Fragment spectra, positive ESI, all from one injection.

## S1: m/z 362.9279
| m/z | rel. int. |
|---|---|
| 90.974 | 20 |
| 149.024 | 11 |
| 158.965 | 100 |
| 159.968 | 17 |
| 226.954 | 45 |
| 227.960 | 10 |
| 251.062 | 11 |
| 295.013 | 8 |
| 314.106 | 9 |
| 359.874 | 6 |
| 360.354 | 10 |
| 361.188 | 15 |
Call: Reads as inorganic or metal-containing ion. Confidence 0.80. Retention time: 8.8 min.

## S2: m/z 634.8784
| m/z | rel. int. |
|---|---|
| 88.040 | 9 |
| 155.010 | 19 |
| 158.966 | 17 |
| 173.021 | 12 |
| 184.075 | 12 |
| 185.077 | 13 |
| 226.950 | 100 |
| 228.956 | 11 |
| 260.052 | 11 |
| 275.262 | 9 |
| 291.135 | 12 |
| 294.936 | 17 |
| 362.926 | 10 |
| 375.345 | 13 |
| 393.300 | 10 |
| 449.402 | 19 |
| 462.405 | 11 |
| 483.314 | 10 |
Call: Reads as inorganic or metal-containing ion. A better scan would help confirm this. Confidence 0.78. Retention time: 9.1 min.

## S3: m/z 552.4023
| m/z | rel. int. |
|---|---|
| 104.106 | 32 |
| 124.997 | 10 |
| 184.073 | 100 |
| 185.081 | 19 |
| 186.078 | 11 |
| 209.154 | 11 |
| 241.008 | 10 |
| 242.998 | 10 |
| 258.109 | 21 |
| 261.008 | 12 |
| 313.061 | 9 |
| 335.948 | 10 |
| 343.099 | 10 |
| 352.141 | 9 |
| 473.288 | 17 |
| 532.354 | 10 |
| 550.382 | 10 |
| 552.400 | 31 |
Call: Tentatively the lipid LPC 20:0 (C28H58NO7P, [M+H]+). Confidence 0.58. Retention time: 7.0 min.
Peaks: 552.400 precursor; 209.154 C13H21O2+; 185.081 C9H13O4+; 104.106 C5H14NO+

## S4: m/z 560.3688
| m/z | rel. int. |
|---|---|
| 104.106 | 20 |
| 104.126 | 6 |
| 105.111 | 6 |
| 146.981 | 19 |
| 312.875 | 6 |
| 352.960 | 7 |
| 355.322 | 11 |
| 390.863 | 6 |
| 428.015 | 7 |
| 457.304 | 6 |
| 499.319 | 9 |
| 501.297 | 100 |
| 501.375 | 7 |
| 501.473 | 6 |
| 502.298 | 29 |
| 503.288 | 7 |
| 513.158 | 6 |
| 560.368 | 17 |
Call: Tentatively the lipid LPC 19:0 (C27H56NO7P, [M+Na]+). Confidence 0.58. Retention time: 7.0 min.
Peaks: 560.368 precursor; 501.297 C24H47NaO7P+; 499.319 C25H49NaO6P+; 146.981 C2H5NaO4P+; 104.106 C5H14NO+

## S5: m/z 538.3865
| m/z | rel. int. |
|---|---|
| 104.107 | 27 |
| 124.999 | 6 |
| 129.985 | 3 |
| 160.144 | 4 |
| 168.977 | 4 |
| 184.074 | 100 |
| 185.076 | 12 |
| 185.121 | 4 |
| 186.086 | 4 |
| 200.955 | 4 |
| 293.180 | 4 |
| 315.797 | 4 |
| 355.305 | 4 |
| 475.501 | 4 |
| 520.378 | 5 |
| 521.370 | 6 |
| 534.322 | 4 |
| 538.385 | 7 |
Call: Likely the lipid LPC 19:0 (C27H56NO7P, [M+H]+). Confidence 0.78. Retention time: 7.0 min.
Peaks: 538.385 precursor; 520.378 C27H55NO6P+; 124.999 C2H6O4P+; 104.107 C5H14NO+

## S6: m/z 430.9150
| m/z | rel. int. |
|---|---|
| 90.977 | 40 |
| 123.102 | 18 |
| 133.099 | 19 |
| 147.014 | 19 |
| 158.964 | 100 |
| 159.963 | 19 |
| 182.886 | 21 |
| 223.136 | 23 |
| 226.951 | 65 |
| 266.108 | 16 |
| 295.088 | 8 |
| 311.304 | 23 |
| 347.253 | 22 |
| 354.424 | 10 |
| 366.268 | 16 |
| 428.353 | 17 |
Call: Reads as inorganic or metal-containing ion. A better scan would help confirm this. Confidence 0.74. Retention time: 8.8 min.

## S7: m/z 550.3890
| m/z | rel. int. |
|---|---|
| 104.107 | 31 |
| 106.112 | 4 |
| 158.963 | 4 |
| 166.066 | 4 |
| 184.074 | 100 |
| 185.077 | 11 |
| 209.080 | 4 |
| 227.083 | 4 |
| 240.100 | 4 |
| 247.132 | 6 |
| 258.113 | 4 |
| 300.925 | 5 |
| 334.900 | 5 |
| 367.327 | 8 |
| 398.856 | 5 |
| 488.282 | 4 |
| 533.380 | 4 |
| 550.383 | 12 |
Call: Likely formula C28H56NO7P ([M+H]+, ion C28H57NO7P+). Class: Glycerophospholipids. Confidence 0.85. Retention time: 6.9 min.
Peaks: 550.383 precursor; 247.132 C15H19O3+; 209.080 C11H13O4+; 166.066 C12H8N+; 104.107 C5H14NO+

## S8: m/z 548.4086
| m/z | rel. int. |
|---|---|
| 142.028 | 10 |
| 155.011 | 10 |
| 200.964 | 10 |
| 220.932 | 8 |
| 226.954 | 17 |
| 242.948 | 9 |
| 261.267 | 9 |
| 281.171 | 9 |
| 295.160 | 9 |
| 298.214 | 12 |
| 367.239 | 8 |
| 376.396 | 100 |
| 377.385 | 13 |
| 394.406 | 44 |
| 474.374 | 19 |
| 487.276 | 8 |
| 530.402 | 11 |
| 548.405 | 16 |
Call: Likely the lipid LPE O-24:2 (C29H58NO6P, [M+H]+). Confidence 0.75. Retention time: 8.3 min.
Peaks: 548.405 precursor; 394.406 C26H52NO+; 376.396 C26H50N+

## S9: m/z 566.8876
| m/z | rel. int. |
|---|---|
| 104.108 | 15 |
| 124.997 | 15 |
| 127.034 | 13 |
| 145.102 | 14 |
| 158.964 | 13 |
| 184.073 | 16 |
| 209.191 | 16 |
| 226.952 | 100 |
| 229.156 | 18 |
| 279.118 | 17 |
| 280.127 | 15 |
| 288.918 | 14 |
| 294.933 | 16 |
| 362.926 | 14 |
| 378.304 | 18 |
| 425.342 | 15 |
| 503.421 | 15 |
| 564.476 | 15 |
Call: Probably not a sample metabolite as such: salt cluster ion, C8O8F12Na5+. A better scan would help confirm this. Confidence 0.83. Retention time: 8.4 min.

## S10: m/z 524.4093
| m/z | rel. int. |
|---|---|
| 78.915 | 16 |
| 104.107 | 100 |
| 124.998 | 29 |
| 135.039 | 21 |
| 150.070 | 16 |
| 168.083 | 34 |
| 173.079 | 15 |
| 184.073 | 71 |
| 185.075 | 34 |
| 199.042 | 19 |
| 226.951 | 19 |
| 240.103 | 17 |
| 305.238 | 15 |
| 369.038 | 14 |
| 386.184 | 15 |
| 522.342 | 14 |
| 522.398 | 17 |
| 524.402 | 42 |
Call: Likely formula C27H58NO6P ([M+H]+, ion C27H59NO6P+). Retention time: 7.1 min.

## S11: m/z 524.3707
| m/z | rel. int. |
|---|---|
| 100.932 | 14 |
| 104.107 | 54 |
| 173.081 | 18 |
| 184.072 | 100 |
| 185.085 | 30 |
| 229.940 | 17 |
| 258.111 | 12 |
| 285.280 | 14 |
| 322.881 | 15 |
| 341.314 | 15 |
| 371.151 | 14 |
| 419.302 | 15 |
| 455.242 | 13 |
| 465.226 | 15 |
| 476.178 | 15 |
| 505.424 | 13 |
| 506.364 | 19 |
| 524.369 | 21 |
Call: The ion is C26H55NO7P+. Retention time: 6.7 min.

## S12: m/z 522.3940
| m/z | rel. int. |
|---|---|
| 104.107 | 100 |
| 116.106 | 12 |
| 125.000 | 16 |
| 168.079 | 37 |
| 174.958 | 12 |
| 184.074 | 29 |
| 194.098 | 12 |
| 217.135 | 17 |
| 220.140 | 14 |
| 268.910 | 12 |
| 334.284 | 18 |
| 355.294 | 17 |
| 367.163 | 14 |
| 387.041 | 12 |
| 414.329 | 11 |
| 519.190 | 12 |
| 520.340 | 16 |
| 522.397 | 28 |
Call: The ion is C27H57NO6P+. A better scan would help confirm this. Confidence 0.91. Retention time: 7.0 min.
Peaks: 125.000 C2H6O4P+; 116.106 C6H14NO+; 104.107 C5H14NO+

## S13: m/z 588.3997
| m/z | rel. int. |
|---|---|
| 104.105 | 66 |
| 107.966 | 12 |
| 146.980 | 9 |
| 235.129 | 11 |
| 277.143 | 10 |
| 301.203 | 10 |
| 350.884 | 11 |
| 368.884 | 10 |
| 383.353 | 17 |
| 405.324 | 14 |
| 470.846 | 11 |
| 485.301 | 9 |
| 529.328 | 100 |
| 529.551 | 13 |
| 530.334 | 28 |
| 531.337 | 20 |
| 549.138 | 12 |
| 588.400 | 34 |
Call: Tentatively the lipid LPC 21:0 (C29H60NO7P, [M+Na]+). Confidence 0.65. Retention time: 7.7 min.
Peaks: 588.400 precursor; 531.337 C26H53NaO7P+; 529.328 C26H51NaO7P+; 485.301 C24H47NaO6P+; 383.353 C24H47O3+; 104.105 C5H14NO+

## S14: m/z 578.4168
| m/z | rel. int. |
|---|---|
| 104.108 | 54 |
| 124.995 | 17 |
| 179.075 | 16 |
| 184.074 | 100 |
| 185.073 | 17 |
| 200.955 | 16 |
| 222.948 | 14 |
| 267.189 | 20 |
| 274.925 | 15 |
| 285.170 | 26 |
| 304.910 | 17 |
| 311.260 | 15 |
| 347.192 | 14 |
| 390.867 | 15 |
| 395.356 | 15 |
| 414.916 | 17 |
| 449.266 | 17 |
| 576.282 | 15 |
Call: Likely the lipid LPC 22:1 (C30H60NO7P, [M+H]+). Retention time: 7.5 min.

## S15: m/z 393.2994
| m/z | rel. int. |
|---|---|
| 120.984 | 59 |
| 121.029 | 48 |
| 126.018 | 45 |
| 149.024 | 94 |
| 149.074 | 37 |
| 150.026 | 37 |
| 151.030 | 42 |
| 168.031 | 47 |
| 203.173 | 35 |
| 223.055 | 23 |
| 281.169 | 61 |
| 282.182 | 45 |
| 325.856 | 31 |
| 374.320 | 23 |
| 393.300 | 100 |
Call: The ion is C22H42NaO4+. Retention time: 9.2 min.

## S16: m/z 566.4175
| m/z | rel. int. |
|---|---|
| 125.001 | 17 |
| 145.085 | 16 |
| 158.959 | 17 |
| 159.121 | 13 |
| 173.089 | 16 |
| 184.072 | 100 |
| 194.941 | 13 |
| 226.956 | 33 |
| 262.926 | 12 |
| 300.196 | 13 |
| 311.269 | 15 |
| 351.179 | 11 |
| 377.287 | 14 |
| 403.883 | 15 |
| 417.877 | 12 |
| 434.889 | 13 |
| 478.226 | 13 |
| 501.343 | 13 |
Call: Tentatively the lipid LPC 21:0 or its isomer PC O-21:0 (C29H60NO7P, [M+H]+). Retention time: 7.6 min.

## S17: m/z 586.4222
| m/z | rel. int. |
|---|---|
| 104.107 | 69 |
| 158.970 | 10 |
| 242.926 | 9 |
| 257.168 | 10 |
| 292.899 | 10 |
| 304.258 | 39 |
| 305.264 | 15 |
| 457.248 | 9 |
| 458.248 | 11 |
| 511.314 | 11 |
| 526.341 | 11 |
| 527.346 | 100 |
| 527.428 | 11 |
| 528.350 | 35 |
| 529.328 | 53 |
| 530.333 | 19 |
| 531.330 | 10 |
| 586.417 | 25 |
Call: Tentatively the lipid LPC O-22:1 (C30H62NO6P, [M+Na]+). Confidence 0.58. Retention time: 7.8 min.
Peaks: 586.417 precursor; 527.346 C27H53NaO6P+; 304.258 C18H35NNaO+; 104.107 C5H14NO+

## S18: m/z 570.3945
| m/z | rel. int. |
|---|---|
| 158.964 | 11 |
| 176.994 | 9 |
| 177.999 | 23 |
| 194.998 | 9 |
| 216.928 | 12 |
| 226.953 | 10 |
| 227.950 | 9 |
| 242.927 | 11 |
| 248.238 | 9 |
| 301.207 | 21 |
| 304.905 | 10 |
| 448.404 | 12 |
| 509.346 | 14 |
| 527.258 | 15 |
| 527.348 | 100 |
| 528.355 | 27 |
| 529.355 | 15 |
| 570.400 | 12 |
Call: Tentatively the lipid LPE O-24:2 (C29H58NO6P, [M+Na]+). This ion alone may not settle the call. Confidence 0.67. Retention time: 8.3 min.
Peaks: 527.348 C27H53NaO6P+; 248.238 C17H30N+

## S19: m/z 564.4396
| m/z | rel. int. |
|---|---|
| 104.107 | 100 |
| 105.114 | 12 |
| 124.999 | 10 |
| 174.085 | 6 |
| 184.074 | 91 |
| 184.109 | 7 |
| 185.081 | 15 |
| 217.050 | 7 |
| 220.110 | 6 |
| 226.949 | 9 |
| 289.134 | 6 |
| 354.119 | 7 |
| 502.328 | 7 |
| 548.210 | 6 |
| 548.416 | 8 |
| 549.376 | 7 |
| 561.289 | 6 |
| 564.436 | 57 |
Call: Likely the lipid LPC O-22:1 (C30H62NO6P, [M+H]+). Confidence 0.75. Retention time: 7.8 min.
Peaks: 564.436 precursor; 184.109 C6H19NO3P+; 124.999 C2H6O4P+; 104.107 C5H14NO+

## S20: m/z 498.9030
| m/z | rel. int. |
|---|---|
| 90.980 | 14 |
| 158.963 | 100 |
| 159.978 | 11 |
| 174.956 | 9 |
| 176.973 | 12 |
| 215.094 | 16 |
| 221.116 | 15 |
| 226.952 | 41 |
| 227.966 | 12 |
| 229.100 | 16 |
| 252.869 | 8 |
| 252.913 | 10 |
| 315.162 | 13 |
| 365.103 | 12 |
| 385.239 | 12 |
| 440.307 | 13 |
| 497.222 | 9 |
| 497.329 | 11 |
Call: Reads as inorganic or metal-containing ion. A better scan would help confirm this. Confidence 0.75. Retention time: 8.8 min.

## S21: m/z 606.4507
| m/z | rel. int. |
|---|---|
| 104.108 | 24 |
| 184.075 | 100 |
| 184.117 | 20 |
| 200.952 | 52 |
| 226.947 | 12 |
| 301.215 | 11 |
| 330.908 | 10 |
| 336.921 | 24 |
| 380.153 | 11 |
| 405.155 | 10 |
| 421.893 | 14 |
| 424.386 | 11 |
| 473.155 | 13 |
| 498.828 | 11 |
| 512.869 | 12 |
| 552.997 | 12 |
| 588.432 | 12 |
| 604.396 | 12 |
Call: Likely formula C32H64NO7P ([M+H]+, ion C32H65NO7P+). Some main peaks are unassigned, so the spectrum may be mixed. Retention time: 8.3 min.

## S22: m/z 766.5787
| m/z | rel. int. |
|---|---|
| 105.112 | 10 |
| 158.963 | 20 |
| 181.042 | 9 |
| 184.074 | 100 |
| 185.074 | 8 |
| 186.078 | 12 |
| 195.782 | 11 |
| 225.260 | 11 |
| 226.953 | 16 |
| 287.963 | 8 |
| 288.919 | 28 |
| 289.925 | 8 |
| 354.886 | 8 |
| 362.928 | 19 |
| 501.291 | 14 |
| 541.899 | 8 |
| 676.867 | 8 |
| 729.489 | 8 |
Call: Tentative composition C44H81NO7P+. Retention time: 8.8 min.

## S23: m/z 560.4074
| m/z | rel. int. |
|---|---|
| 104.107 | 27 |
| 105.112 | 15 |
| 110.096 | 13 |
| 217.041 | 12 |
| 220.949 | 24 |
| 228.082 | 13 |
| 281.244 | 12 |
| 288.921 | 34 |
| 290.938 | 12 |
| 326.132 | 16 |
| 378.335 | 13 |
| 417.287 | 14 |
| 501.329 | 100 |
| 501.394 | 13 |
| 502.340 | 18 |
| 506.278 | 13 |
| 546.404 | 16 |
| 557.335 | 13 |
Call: The ion is C28H60NNaO6P+. A better scan would help confirm this. Retention time: 7.6 min.

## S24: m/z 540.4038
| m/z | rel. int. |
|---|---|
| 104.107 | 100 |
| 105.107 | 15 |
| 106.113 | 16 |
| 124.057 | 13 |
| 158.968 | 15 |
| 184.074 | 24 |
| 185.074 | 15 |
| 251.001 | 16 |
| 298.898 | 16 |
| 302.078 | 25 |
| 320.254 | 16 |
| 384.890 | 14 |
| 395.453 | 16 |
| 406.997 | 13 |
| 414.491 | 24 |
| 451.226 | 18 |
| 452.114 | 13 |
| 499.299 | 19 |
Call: The ion is C27H59NO7P+. A better scan would help confirm this. Some main peaks are unassigned, so the spectrum may be mixed. Retention time: 6.7 min.

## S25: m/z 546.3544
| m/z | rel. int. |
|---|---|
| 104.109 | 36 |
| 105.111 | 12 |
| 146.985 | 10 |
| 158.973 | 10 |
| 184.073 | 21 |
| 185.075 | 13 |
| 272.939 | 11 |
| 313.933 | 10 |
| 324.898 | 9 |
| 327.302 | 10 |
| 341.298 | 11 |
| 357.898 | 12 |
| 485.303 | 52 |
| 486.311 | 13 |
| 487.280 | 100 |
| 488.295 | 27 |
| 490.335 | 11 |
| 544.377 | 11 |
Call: Tentatively the lipid LPC 18:0 or its isomer PC O-18:0 (C26H54NO7P, [M+Na]+). Confidence 0.55. Retention time: 6.8 min.
Peaks: 487.280 C23H45NaO7P+; 485.303 C24H47NaO6P+; 146.985 C4H4O4P+; 104.109 C5H14NO+

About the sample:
Source given for the study: Scleractinia
Mass spectrometer: maXis
Preparation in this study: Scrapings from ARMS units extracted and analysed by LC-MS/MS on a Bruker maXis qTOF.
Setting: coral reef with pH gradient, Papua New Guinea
Material: ARMS unit scrapings
Method: maXis qTOF LC-MS
Study: Papua New Guinea pH gradient ARMS
Repository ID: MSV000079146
